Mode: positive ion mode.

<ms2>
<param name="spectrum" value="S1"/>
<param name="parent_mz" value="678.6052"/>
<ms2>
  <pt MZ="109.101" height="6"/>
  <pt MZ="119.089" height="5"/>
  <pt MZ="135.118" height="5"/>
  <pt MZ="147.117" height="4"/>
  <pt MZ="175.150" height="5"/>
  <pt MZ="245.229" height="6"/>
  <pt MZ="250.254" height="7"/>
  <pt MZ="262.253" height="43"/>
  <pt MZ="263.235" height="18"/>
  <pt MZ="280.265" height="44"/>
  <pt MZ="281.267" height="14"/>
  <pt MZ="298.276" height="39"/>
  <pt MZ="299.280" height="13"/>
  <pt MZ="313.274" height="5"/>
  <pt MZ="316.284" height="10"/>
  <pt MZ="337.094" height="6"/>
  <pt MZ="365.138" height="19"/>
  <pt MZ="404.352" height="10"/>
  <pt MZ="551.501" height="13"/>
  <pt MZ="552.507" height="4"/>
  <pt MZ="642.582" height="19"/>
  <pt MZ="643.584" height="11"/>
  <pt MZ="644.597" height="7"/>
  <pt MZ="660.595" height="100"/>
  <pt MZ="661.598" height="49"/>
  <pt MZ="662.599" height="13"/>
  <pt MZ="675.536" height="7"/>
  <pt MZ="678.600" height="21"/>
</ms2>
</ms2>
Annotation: A weak lead: Cer 42:3;O4, C42H79NO5, [M+H]+. Retention 10.4 min.
Assigned peaks: 678.600: C42H80NO5+ (precursor) | 660.595: C42H78NO4+ loss of H2O | 642.582: C42H76NO3+ loss of 2 H2O | 313.274: C19H37O3+ | 298.276: C18H36NO2+ | 280.265: C18H34NO+ | 262.253: C18H32N+ | 250.254: C17H32N+ | 147.117: C11H15+ | 135.118: C10H15+ | 109.101: C8H13+

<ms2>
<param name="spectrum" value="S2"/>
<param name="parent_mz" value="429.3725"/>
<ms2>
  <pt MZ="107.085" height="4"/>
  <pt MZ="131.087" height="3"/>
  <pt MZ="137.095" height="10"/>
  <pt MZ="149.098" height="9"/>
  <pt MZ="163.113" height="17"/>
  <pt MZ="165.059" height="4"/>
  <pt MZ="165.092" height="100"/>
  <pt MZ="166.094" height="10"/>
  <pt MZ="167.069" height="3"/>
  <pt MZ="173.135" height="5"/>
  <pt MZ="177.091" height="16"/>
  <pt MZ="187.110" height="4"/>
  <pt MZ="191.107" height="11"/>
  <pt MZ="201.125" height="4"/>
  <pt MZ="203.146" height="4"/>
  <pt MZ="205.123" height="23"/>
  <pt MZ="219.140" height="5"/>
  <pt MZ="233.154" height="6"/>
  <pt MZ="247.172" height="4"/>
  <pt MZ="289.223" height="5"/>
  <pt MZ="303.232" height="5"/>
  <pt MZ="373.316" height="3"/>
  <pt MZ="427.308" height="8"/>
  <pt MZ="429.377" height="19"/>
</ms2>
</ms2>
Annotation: Ion formula C29H49O2+; adduct and structure open. Likely class: Prenol lipids. A better scan would help confirm this. Retention 10.7 min.
Assigned peaks: 429.377: C29H49O2+ (precursor) | 303.232: C20H31O2+ | 233.154: C15H21O2+ | 205.123: C13H17O2+ | 191.107: C12H15O2+ | 177.091: C11H13O2+ | 165.092: C10H13O2+ | 163.113: C11H15O+ | 107.085: C8H11+
Structure candidates for C29H48O2 [M+H]+, most likely first: Cc1c(C)c2c(c(C)c1O)CCC(C)(C=CCC(C)CCCC(C)CCCC(C)C)O2: 0.23 | none of these: 0.77

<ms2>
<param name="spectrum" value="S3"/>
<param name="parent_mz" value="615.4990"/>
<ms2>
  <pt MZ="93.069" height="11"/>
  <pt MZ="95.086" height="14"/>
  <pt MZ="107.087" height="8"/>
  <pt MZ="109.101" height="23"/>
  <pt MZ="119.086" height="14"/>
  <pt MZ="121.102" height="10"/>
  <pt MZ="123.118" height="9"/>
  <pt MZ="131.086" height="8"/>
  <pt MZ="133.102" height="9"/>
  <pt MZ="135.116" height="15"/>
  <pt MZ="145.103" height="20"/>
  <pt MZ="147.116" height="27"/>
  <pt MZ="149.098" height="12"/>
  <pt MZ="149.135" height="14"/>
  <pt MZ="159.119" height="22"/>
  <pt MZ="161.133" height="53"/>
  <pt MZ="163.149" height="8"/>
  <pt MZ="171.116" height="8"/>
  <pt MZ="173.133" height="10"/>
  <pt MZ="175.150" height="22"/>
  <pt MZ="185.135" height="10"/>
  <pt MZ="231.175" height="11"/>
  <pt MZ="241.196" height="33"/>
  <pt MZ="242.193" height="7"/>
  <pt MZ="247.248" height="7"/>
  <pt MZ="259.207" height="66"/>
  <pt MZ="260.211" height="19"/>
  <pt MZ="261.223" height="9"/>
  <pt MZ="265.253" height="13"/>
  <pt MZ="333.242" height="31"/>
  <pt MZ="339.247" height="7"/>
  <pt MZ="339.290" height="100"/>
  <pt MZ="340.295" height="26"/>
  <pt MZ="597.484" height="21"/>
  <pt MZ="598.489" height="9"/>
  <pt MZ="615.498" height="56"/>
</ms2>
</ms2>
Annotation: Ion formula probably C39H67O5+. Retention 10.6 min.
Assigned peaks: 615.498: C39H67O5+ (precursor) | 339.290: C21H39O3+ | 265.253: C18H33O+ | 261.223: C18H29O+ | 259.207: C18H27O+ | 241.196: C18H25+ | 231.175: C16H23O+ | 173.133: C13H17+ | 163.149: C12H19+ | 161.133: C12H17+ | 133.102: C10H13+ | 131.086: C10H11+ | 123.118: C9H15+ | 121.102: C9H13+ | 119.086: C9H11+ | 109.101: C8H13+ | 95.086: C7H11+

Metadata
Source given for the study: food metagenome
Mass spectrometer: maXis
Method: dilution 1x
Material: borage blue flower
Study: GFOP - subsets - Qemistree
Accession: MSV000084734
